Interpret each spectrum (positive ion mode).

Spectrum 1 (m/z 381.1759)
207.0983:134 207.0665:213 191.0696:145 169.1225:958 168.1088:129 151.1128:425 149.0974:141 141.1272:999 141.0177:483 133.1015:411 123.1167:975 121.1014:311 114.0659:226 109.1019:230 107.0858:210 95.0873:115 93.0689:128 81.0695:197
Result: Ion formula probably C16H29O10+. This ion alone may not settle the call. Estimated probability 0.87. tR 3.2 min.
Peak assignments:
  81.0695 C6H9+
  107.0858 C8H11+
  109.1019 C8H13+
  121.1014 C9H13+
  123.1167 C9H15+
  133.1015 C10H13+
  141.0177 C6H5O4+
  141.1272 C9H17O+
  151.1128 C10H15O+
  169.1225 C10H17O2+
  191.0696 C11H11O3+

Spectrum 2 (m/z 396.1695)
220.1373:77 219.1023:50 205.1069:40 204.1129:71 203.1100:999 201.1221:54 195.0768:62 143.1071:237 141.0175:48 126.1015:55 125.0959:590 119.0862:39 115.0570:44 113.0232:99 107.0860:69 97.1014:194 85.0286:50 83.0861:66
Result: Ion formula probably C16H30NO8S+. Estimated probability 0.78. tR 3.3 min.
Peak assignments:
  83.0861 C6H11+
  85.0286 C4H5O2+
  97.1014 C7H13+
  107.0860 C8H11+
  113.0232 C5H5O3+
  115.0570 C6H11S+
  125.0959 C8H13O+
  141.0175 C6H5O4+
  143.1071 C8H15O2+
  203.1100 C10H19O2S+
  219.1023 C13H15O3+
  220.1373 C10H22NO2S+

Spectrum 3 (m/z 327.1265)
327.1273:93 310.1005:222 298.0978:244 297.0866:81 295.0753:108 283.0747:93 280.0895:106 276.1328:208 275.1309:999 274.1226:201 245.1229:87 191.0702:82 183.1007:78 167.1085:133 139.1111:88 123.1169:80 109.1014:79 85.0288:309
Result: Ion C19H20ClN2O+, likely [M+H]+ of C19H19ClN2O; structure open. tR 3.3 min.

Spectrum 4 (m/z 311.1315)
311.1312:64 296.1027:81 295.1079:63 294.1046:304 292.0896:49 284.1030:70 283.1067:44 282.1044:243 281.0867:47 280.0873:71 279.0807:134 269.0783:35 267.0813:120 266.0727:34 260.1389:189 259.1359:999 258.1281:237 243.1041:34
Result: [M+H]+ of C19H19ClN2, probably Desloratadine, Clc1ccc2c(c1)CCc1cccnc1C2=C1CCNCC1. Likely class: Benzazepines. Estimated probability 0.83. tR 3.3 min.
Peak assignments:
  259.1359 C19H17N+•
  267.0813 C17H14ClN+•
  279.0807 C18H14ClN+•
  282.1044 C18H17ClN+
  294.1046 C19H17ClN+
  311.1312 precursor
Candidates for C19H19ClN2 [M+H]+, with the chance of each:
  Desloratadine, Clc1ccc2c(c1)CCc1cccnc1C2=C1CCNCC1 (83%)
  Clc1ccc2c(c1)CCc1ccncc1C2=C1CCNCC1 (4%)
  none of these (13%)

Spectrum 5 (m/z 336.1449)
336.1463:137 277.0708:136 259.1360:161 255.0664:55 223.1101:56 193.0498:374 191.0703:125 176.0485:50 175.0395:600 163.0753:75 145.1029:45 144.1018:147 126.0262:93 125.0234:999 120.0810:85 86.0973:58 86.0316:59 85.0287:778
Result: Ion C17H22NO6+, likely [M+H]+ of C17H21NO6; structure open. Estimated probability 0.77. tR 3.3 min.
Peak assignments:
  85.0287 C4H5O2+
  86.0973 C5H12N+
  120.0810 C8H10N+
  125.0234 C6H5O3+
  144.1018 C7H14NO2+
  163.0753 C10H11O2+
  175.0395 C10H7O3+
  191.0703 C11H11O3+
  193.0498 C10H9O4+
  277.0708 C14H13O6+
  336.1463 precursor
Candidates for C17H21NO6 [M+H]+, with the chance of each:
  C[N+](C)(C)CC(CC(=O)[O-])OC(=O)c1ccc(Cc2ccco2)o1 (in silico) (17%)
  C[N+](C)(C)CC(CC(=O)[O-])OC(=O)C=CC=CC(=O)c1ccco1 (in silico) (3%)
  none of these (80%)

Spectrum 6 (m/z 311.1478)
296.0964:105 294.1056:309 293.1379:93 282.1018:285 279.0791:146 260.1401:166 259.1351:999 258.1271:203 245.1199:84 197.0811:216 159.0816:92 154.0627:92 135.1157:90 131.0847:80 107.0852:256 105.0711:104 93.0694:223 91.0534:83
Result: By mass alone: 107.0852 C8H11+, 93.0694 C7H9+. tR 3.4 min.

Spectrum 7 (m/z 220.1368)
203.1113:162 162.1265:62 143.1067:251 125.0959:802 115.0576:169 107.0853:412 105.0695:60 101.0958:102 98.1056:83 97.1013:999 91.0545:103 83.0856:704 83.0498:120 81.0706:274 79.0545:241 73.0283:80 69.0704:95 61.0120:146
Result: Ion formula probably C10H22NO2S+. The call may need more than this one scan. Estimated probability 0.80. tR 3.5 min.
Peak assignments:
  69.0704 C5H9+
  73.0283 C3H5O2+
  79.0545 C6H7+
  81.0706 C6H9+
  83.0498 C5H7O+
  83.0856 C6H11+
  91.0545 C7H7+
  97.1013 C7H13+
  101.0958 C6H13O+
  105.0695 C8H9+
  107.0853 C8H11+
  115.0576 C6H11S+
  125.0959 C8H13O+
  143.1067 C8H15O2+

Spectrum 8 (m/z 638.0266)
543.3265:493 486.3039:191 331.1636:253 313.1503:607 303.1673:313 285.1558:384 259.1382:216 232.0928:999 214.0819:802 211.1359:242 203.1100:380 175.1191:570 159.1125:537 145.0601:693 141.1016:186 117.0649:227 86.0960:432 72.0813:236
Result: By mass alone: 159.1125 C7H15N2O2+, 86.0960 C5H12N+, 72.0813 C4H10N+. Often a marker: 86.0960 (leucine or isoleucine immonium); isomers are possible. tR 3.5 min.

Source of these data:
Species: Homo sapiens
MS platform: maXis
Material: urine
Treatment: storage in freezer for 1 month
Title: Urine Storage Study 5.16.22
